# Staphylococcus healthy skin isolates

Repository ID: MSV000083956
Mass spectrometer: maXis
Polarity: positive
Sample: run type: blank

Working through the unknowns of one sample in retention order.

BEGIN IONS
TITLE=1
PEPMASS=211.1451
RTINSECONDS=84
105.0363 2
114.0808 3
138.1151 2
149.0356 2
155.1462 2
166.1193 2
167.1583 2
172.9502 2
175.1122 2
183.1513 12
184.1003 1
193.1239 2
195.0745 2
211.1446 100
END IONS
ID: The ion is C11H19N2O2+. This scan alone may not settle the call.

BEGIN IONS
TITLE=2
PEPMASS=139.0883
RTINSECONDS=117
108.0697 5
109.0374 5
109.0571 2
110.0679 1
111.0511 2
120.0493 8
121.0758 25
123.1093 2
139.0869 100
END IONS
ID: C7H11N2O+; most likely C7H10N2O as [M+H]+. No structure assigned. Estimated probability 0.76.
Peak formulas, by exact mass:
  121.0758: C7H9N2+ loss of H2O
  139.0869: precursor

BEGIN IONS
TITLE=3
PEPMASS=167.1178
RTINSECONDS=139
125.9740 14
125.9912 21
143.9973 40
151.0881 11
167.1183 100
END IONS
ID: Ion formula probably C9H15N2O+. This scan alone may not settle the call.

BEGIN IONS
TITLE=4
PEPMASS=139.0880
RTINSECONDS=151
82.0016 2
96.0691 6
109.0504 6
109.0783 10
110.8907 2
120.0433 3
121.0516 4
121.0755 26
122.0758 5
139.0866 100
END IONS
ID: C7H11N2O+; most likely C7H10N2O as [M+H]+. No structure assigned. Estimated probability 0.89.
Peak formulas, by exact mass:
  121.0755: C7H9N2+ loss of H2O
  139.0866: precursor

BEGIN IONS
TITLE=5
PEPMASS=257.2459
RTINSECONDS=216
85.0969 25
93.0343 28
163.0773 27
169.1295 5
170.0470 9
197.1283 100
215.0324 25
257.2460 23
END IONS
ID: Ion formula probably C16H33O2+. This scan alone may not settle the call. Much of the strong signal is not assigned to this ion.

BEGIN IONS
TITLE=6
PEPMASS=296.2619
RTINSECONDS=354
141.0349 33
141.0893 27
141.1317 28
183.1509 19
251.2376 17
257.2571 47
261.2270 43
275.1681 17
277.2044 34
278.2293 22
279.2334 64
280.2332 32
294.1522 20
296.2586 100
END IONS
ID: Mass differences fit NH3 to 279.2334, H2O + NH3 to 261.2270. Formula: undetermined. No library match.

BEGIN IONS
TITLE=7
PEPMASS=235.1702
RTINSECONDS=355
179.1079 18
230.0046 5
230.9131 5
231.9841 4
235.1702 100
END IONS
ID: [M+H]+ of C15H22O2, probably 3,5-Ditert-butyl-4-hydroxybenzaldehyde, CC(C)(C)c1cc(C=O)cc(C(C)(C)C)c1O. This scan alone may not settle the call. Estimated probability 0.85.
Peak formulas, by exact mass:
  179.1079: C11H15O2+ (piece *c1cc(C=O)cc(C(C)(C)C)c1O)
  235.1702: precursor
Ranked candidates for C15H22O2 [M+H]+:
  3,5-Ditert-butyl-4-hydroxybenzaldehyde, CC(C)(C)c1cc(C=O)cc(C(C)(C)C)c1O 0.85
  3,5-Di-tert-butylsalicylaldehyde, CC(C)(C)c1cc(C=O)c(O)c(C(C)(C)C)c1 0.04
  something else 0.11

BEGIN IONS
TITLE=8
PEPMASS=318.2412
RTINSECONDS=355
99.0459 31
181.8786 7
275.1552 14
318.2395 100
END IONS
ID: Ion formula probably C18H33NNaO2+. This ion alone may not settle the call.
